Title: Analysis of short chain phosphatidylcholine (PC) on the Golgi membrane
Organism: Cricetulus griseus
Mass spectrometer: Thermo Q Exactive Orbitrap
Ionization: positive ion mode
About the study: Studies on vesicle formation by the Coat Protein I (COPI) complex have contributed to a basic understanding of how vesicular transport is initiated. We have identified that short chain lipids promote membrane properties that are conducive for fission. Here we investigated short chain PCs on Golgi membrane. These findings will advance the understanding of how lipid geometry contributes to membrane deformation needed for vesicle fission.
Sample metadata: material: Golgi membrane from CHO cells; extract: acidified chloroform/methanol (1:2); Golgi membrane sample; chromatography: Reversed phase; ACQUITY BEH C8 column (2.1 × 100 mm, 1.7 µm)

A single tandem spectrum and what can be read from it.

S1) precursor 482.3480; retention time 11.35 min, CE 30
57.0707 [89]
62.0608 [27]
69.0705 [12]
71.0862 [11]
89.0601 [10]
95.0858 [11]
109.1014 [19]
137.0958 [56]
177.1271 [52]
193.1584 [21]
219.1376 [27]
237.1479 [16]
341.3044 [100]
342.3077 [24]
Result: Ion formula probably C27H48NO6+. This spectrum alone may not be enough to confirm it. The spectrum may be mixed.
Peak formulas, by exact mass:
  m/z 57.0707 C4H9+
  m/z 69.0705 C5H9+
  m/z 71.0862 C5H11+
  m/z 95.0858 C7H11+
  m/z 109.1014 C8H13+
  m/z 137.0958 C9H13O+
  m/z 177.1271 C12H17O+
  m/z 193.1584 C13H21O+
  m/z 219.1376 C14H19O2+
  m/z 341.3044 C21H41O3+
